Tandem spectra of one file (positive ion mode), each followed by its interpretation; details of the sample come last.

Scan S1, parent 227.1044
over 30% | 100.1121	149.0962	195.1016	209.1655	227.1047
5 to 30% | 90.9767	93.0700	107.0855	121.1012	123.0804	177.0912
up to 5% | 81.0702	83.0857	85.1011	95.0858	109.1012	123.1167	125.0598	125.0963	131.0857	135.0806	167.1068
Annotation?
Ion formula C13H16NaO2+; adduct and structure open. Another ion of the same compound would help confirm this. RT = 474 s

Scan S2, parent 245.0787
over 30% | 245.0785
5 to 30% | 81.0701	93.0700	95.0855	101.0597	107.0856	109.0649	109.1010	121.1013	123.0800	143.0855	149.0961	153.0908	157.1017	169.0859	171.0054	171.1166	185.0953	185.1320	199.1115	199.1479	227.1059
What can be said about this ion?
Ion formula probably C12H14NaO4+. Another ion of the same compound would help confirm this. RT = 479 s.
Peak assignments: 245.0785: C12H14NaO4+ precursor; 169.0859: C9H13O3+ (loss of C3HNaO); 153.0908: C9H13O2+ (loss of C3HNaO2); 149.0961: C10H13O+ (loss of C2HNaO3); 143.0855: C11H11+ (loss of CH3NaO4); 123.0800: C8H11O+ (loss of C4H3NaO3); 121.1013: C9H13+ (loss of C3HNaO4); 109.1010: C8H13+ (loss of C4HNaO4); 109.0649: C7H9O+ (loss of C5H5NaO3); 107.0856: C8H11+ (loss of C4H3NaO4); 101.0597: C5H9O2+ (loss of C7H5NaO2); 95.0855: C7H11+ (loss of C5H3NaO4); 93.0700: C7H9+ (loss of C5H5NaO4); 81.0701: C6H9+ (loss of C6H5NaO4)

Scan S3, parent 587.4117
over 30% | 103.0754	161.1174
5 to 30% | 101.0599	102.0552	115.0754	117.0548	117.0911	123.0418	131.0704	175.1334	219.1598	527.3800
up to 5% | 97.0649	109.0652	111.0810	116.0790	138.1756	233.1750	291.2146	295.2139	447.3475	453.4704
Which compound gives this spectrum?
Tentative formulas, best first: C27H59N2O11+ (87% of fragment height). If C27H59N2O11+: main product ions: 527.3800 C26H55O10+, 233.1750 C12H25O4+, 219.1598 C11H23O4+, 175.1334 C9H19O3+, 161.1174 C8H17O3+, 131.0704 C6H11O3+, 117.0911 C6H13O2+, 117.0548 C5H9O3+, 115.0754 C6H11O2+, 103.0754 C5H11O2+, 102.0552 C4H8NO2+, 101.0599 C5H9O2+, 97.0649 C6H9O+. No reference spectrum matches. RT = 480 s

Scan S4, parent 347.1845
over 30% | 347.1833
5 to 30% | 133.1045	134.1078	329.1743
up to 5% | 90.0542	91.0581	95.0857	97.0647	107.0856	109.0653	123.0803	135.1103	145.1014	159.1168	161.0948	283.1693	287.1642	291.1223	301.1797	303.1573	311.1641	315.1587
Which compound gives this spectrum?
Mass differences fit H2O to 329.1743, 2 H2O to 311.1641, CH2O2 to 301.1797, CH2O2 + H2O to 283.1693. By mass alone: 159.1168 C12H15+, 145.1014 C11H13+, 123.0803 C8H11O+, 109.0653 C7H9O+, 107.0856 C8H11+, 97.0647 C6H9O+, 95.0857 C7H11+. No confident formula. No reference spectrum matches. RT = 482 s

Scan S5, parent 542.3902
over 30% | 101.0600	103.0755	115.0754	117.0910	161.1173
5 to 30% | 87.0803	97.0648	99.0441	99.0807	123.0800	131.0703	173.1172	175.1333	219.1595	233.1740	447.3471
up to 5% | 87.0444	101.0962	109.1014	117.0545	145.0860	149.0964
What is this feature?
Ion formula probably C26H56NO10+. RT = 482 s.
Peak assignments: 233.1740: C12H25O4+; 219.1595: C11H23O4+; 175.1333: C9H19O3+; 173.1172: C9H17O3+; 161.1173: C8H17O3+; 149.0964: C10H13O+; 131.0703: C6H11O3+; 123.0800: C8H11O+; 117.0910: C6H13O2+; 117.0545: C5H9O3+; 115.0754: C6H11O2+; 109.1014: C8H13+; 103.0755: C5H11O2+; 101.0962: C6H13O+; 101.0600: C5H9O2+; 99.0807: C6H11O+; 99.0441: C5H7O2+; 97.0648: C6H9O+; 87.0803: C5H11O+; 87.0444: C4H7O2+

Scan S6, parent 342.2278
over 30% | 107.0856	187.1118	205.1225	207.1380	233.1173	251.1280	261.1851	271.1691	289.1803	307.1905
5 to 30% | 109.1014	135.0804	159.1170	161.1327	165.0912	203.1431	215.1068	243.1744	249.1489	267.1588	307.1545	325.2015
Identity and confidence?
C18H32NO5+; most likely C18H28O5 as [M+NH4]+. No structure assigned. RT = 485 s.
Peak assignments: 325.2015: C18H29O5+ (loss of NH3); 307.1905: C18H27O4+ (loss of H2O + NH3); 289.1803: C18H25O3+ (loss of 2 H2O + NH3); 271.1691: C18H23O2+ (loss of H9NO3); 267.1588: C15H23O4+ (loss of C3H9NO); 261.1851: C17H25O2+ (loss of CH7NO3); 249.1489: C15H21O3+ (loss of C3H11NO2); 243.1744: C17H23O+ (loss of CH9NO4); 207.1380: C13H19O2+ (loss of C5H13NO3); 187.1118: C13H15O+ (loss of C5H17NO4); 165.0912: C10H13O2+ (loss of C8H19NO3); 161.1327: C12H17+ (loss of C6H15NO5); 159.1170: C12H15+ (loss of C6H17NO5); 135.0804: C9H11O+; 109.1014: C8H13+; 107.0856: C8H11+

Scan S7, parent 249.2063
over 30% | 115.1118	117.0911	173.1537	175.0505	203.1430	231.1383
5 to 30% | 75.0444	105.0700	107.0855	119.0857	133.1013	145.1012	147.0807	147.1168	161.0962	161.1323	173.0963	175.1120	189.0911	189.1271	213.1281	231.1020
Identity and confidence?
C13H29O4+; most likely C13H28O4 as [M+H]+. No structure assigned. RT = 486 s

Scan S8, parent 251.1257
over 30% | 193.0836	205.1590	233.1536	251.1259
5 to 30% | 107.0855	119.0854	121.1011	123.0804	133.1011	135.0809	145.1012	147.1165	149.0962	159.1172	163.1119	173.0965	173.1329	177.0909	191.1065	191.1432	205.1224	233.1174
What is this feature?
Ion formula probably C12H20NaO4+. RT = 487 s.
Peak assignments: 251.1259: C12H20NaO4+ precursor; 193.0836: C9H14NaO3+ (loss of C3H6O); 191.1065: C12H15O2+ (loss of H5NaO2); 177.0909: C11H13O2+ (loss of CH7NaO2); 173.0965: C12H13O+ (loss of H7NaO3); 163.1119: C11H15O+ (loss of CH5NaO3); 159.1172: C12H15+ (loss of H5NaO4); 149.0962: C10H13O+ (loss of C2H7NaO3); 147.1165: C11H15+ (loss of CH5NaO4); 145.1012: C11H13+ (loss of CH7NaO4); 135.0809: C9H11O+ (loss of C3H9NaO3); 133.1011: C10H13+ (loss of C2H7NaO4); 123.0804: C8H11O+ (loss of C4H9NaO3); 121.1011: C9H13+ (loss of C3H7NaO4); 119.0854: C9H11+ (loss of C3H9NaO4); 107.0855: C8H11+ (loss of C4H9NaO4)

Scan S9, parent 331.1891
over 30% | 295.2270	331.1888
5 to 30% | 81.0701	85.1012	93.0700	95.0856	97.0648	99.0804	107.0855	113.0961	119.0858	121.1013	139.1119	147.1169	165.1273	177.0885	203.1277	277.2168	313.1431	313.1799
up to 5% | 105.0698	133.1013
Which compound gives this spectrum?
Ion formula C20H27O4+; adduct and structure open. RT = 487 s.
Peak assignments: 331.1888: C20H27O4+ precursor; 313.1799: C20H25O3+ (loss of H2O); 203.1277: C10H19O4+ (loss of C10H8); 165.1273: C11H17O+ (loss of C9H10O3); 147.1169: C11H15+ (loss of C9H12O4); 139.1119: C9H15O+ (loss of C11H12O3); 133.1013: C10H13+ (loss of C10H14O4); 121.1013: C9H13+; 119.0858: C9H11+; 113.0961: C7H13O+; 107.0855: C8H11+; 105.0698: C8H9+; 99.0804: C6H11O+; 97.0648: C6H9O+; 95.0856: C7H11+; 93.0700: C7H9+; 85.1012: C6H13+; 81.0701: C6H9+

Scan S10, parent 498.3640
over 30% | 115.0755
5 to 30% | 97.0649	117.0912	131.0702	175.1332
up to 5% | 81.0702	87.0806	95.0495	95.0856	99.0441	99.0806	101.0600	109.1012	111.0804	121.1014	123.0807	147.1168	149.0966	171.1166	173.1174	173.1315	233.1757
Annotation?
C24H52NO9+; most likely C24H48O9 as [M+NH4]+. No structure assigned. RT = 488 s.
Peak assignments: 175.1332: C9H19O3+; 131.0702: C6H11O3+; 117.0912: C6H13O2+; 115.0755: C6H11O2+; 97.0649: C6H9O+

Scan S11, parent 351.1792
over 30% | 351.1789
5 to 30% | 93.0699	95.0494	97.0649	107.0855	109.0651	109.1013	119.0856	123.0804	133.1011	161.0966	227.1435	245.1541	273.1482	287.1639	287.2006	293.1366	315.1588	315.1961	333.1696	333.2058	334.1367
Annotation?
Ion formula probably C19H27O6+. A better scan would help confirm this. RT = 489 s.
Peak assignments: 351.1789: C19H27O6+ precursor; 333.1696: C19H25O5+ (loss of H2O); 315.1588: C19H23O4+ (loss of 2 H2O); 287.1639: C18H23O3+ (loss of CH2O2 + H2O); 273.1482: C17H21O3+ (loss of C2H6O3); 245.1541: C16H21O2+ (loss of C3H6O4); 227.1435: C16H19O+ (loss of C3H8O5); 161.0966: C11H13O+ (loss of C8H14O5); 133.1011: C10H13+; 123.0804: C8H11O+; 119.0856: C9H11+; 109.1013: C8H13+; 109.0651: C7H9O+; 107.0855: C8H11+; 97.0649: C6H9O+; 95.0494: C6H7O+; 93.0699: C7H9+

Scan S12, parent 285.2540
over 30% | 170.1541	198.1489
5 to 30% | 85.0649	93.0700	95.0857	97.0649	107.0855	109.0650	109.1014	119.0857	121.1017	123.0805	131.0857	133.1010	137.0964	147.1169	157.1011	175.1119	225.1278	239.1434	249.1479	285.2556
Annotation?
C16H33N2O2+; most likely C16H32N2O2 as [M+H]+. No structure assigned. A better scan would help confirm this. RT = 490 s.
Peak assignments: 285.2556: C16H33N2O2+ precursor; 198.1489: C11H20NO2+ (loss of C5H13N); 170.1541: C10H20NO+ (loss of C6H13NO); 147.1169: C11H15+ (loss of C5H18N2O2); 137.0964: C9H13O+ (loss of C7H20N2O); 133.1010: C10H13+ (loss of C6H20N2O2); 131.0857: C10H11+ (loss of C6H22N2O2); 123.0805: C8H11O+ (loss of C8H22N2O); 121.1017: C9H13+ (loss of C7H20N2O2); 119.0857: C9H11+ (loss of C7H22N2O2); 109.1014: C8H13+ (loss of C8H20N2O2); 109.0650: C7H9O+ (loss of C9H24N2O); 107.0855: C8H11+ (loss of C8H22N2O2); 97.0649: C6H9O+ (loss of C10H24N2O); 95.0857: C7H11+ (loss of C9H22N2O2); 93.0700: C7H9+ (loss of C9H24N2O2); 85.0649: C5H9O+

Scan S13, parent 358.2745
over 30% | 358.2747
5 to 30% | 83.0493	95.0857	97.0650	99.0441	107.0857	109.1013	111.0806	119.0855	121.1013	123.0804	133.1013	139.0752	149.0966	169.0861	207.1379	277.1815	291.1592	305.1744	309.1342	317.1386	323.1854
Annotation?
By mass alone: 149.0966 C10H13O+, 133.1013 C10H13+, 123.0804 C8H11O+, 121.1013 C9H13+, 119.0855 C9H11+, 111.0806 C7H11O+, 109.1013 C8H13+, 107.0857 C8H11+, 99.0441 C5H7O2+, 97.0650 C6H9O+, 95.0857 C7H11+, 83.0493 C5H7O+. No confident formula. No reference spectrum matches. RT = 491 s

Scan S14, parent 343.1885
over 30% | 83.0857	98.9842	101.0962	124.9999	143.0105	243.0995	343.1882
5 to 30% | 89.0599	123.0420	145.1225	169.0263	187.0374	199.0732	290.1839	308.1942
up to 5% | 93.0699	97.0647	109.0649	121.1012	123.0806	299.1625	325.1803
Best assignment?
[M+H]+ of C14H31O7P; best candidate, uncertain: bis(2-butoxyethyl) 2-hydroxyethyl phosphate, CCCCOCCOP(=O)(OCCO)OCCOCCCC. Likely class: Organic phosphoric acids and derivatives. RT = 492 s.
Possible structures for C14H31O7P [M+H]+ (probability): bis(2-butoxyethyl) 2-hydroxyethyl phosphate, CCCCOCCOP(=O)(OCCO)OCCOCCCC 0.62; CCCCOCCOCCOP(=O)(O)OCCOCCCC (in silico) 0.05; other 0.33
Peak assignments: 343.1882: C14H32O7P+ precursor; 299.1625: C12H28O6P+ (loss of C2H4O); 243.0995: C8H20O6P+ (loss of C6H12O); 199.0732: C6H16O5P+ (loss of C8H16O2); 187.0374: C4H12O6P+ (loss of C10H20O); 169.0263: C4H10O5P+ (loss of C10H22O2); 145.1225: C8H17O2+ (loss of C6H15O5P); 143.0105: C2H8O5P+; 124.9999: C2H6O4P+; 123.0806: C8H11O+; 121.1012: C9H13+; 109.0649: C7H9O+; 101.0962: C6H13O+; 98.9842: H4O4P+; 97.0647: C6H9O+; 93.0699: C7H9+; 89.0599: C4H9O2+; 83.0857: C6H11+

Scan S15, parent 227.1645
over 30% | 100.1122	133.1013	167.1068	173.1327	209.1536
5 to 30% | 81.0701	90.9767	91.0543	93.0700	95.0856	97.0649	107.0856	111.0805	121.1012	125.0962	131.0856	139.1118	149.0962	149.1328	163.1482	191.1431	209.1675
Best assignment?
C13H23O3+; most likely C13H22O3 as [M+H]+. No structure assigned. RT = 492 s.
Peak assignments: 209.1536: C13H21O2+ (loss of H2O); 191.1431: C13H19O+ (loss of 2 H2O); 173.1327: C13H17+ (loss of 3 H2O); 167.1068: C10H15O2+ (loss of C3H8O); 163.1482: C12H19+ (loss of CH2O2 + H2O); 149.1328: C11H17+ (loss of C2H6O3); 149.0962: C10H13O+ (loss of C3H10O2); 139.1118: C9H15O+ (loss of C4H8O2); 133.1013: C10H13+ (loss of C3H10O3); 131.0856: C10H11+ (loss of C3H12O3); 125.0962: C8H13O+ (loss of C5H10O2); 121.1012: C9H13+ (loss of C4H10O3); 111.0805: C7H11O+ (loss of C6H12O2); 107.0856: C8H11+ (loss of C5H12O3); 97.0649: C6H9O+ (loss of C7H14O2); 95.0856: C7H11+ (loss of C6H12O3); 93.0700: C7H9+ (loss of C6H14O3); 91.0543: C7H7+ (loss of C6H16O3); 81.0701: C6H9+ (loss of C7H14O3)

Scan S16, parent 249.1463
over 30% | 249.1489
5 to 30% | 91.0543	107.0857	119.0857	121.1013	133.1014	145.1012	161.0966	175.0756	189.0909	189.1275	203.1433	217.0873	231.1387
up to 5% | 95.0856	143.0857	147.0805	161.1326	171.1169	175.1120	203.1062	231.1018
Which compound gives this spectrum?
By mass alone: 121.1013 C9H13+, 107.0857 C8H11+, 95.0856 C7H11+. No confident formula. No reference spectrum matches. RT = 493 s

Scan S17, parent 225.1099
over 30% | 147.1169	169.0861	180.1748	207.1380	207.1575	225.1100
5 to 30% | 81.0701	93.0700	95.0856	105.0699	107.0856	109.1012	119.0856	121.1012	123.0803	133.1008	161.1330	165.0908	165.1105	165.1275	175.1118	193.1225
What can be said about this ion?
C10H18NaO4+; most likely C10H18O4 as [M+Na]+. No structure assigned. RT = 494 s

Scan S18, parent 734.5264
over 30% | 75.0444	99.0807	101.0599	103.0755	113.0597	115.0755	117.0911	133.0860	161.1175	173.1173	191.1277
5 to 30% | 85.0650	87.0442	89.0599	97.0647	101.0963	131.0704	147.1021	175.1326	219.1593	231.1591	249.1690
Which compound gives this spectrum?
Ion formula probably C35H76NO14+. RT = 495 s.
Peak assignments: 249.1690: C12H25O5+; 231.1591: C12H23O4+; 219.1593: C11H23O4+; 191.1277: C9H19O4+; 175.1326: C9H19O3+; 173.1173: C9H17O3+; 161.1175: C8H17O3+; 147.1021: C7H15O3+; 133.0860: C6H13O3+; 131.0704: C6H11O3+; 117.0911: C6H13O2+; 115.0755: C6H11O2+; 113.0597: C6H9O2+; 103.0755: C5H11O2+; 101.0963: C6H13O+; 101.0599: C5H9O2+; 99.0807: C6H11O+; 97.0647: C6H9O+; 89.0599: C4H9O2+; 87.0442: C4H7O2+; 85.0650: C5H9O+; 75.0444: C3H7O2+

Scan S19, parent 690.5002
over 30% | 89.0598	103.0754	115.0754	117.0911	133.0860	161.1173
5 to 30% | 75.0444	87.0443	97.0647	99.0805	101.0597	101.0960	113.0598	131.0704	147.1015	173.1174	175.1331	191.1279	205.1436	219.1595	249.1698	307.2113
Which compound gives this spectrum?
C33H72NO13+; most likely C33H68O13 as [M+NH4]+. No structure assigned. RT = 498 s.
Peak assignments: 307.2113: C15H31O6+; 249.1698: C12H25O5+; 219.1595: C11H23O4+; 205.1436: C10H21O4+; 191.1279: C9H19O4+; 175.1331: C9H19O3+; 173.1174: C9H17O3+; 161.1173: C8H17O3+; 147.1015: C7H15O3+; 133.0860: C6H13O3+; 131.0704: C6H11O3+; 117.0911: C6H13O2+; 115.0754: C6H11O2+; 113.0598: C6H9O2+; 103.0754: C5H11O2+; 101.0960: C6H13O+; 101.0597: C5H9O2+; 99.0805: C6H11O+; 97.0647: C6H9O+; 89.0598: C4H9O2+; 87.0443: C4H7O2+; 75.0444: C3H7O2+

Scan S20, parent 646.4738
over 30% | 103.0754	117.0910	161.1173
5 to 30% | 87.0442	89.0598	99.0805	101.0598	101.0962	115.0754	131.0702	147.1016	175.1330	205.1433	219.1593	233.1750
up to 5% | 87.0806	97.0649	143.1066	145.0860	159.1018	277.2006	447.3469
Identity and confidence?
C31H68NO12+; most likely C31H64O12 as [M+NH4]+. No structure assigned. RT = 501 s.
Peak assignments: 277.2006: C14H29O5+; 233.1750: C12H25O4+; 219.1593: C11H23O4+; 205.1433: C10H21O4+; 175.1330: C9H19O3+; 161.1173: C8H17O3+; 147.1016: C7H15O3+; 131.0702: C6H11O3+; 117.0910: C6H13O2+; 115.0754: C6H11O2+; 103.0754: C5H11O2+; 101.0962: C6H13O+; 101.0598: C5H9O2+; 99.0805: C6H11O+; 89.0598: C4H9O2+; 87.0442: C4H7O2+

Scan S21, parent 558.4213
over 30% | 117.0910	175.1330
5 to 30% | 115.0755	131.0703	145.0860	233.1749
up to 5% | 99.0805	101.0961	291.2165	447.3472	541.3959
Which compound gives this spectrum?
[M+NH4]+ of C27H56O10; best candidate, uncertain: PPG (9), CC(O)COC(C)COC(C)COC(C)COC(C)COC(C)COC(C)COC(C)COC(C)CO. Likely class: Organooxygen compounds. RT = 505 s.
Possible structures for C27H56O10 [M+NH4]+ (probability): PPG (9), CC(O)COC(C)COC(C)COC(C)COC(C)COC(C)COC(C)COC(C)COC(C)CO 0.67; other 0.33
Peak assignments: 233.1749: C12H25O4+; 175.1330: C9H19O3+; 145.0860: C7H13O3+; 131.0703: C6H11O3+; 117.0910: C6H13O2+; 115.0755: C6H11O2+

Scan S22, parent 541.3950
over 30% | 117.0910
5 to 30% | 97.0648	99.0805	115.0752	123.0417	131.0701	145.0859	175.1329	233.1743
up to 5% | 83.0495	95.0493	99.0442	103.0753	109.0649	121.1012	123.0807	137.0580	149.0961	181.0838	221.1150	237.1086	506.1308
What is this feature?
[M+H]+ of C27H56O10; best candidate, uncertain: PPG (9), CC(O)COC(C)COC(C)COC(C)COC(C)COC(C)COC(C)COC(C)COC(C)CO. Likely class: Organooxygen compounds. RT = 509 s.
Possible structures for C27H56O10 [M+H]+ (probability): PPG (9), CC(O)COC(C)COC(C)COC(C)COC(C)COC(C)COC(C)COC(C)COC(C)CO 0.64; other 0.36
Peak assignments: 233.1743: C12H25O4+; 175.1329: C9H19O3+; 145.0859: C7H13O3+; 131.0701: C6H11O3+; 117.0910: C6H13O2+; 115.0752: C6H11O2+; 99.0805: C6H11O+; 97.0648: C6H9O+

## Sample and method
Source given for the study: environmental samples
Instrument: Q Exactive
Study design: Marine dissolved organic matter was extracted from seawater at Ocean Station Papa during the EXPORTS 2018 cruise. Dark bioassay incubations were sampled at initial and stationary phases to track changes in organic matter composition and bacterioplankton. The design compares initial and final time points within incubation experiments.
Setting: dark incubation experiment
Time: initial
Extract: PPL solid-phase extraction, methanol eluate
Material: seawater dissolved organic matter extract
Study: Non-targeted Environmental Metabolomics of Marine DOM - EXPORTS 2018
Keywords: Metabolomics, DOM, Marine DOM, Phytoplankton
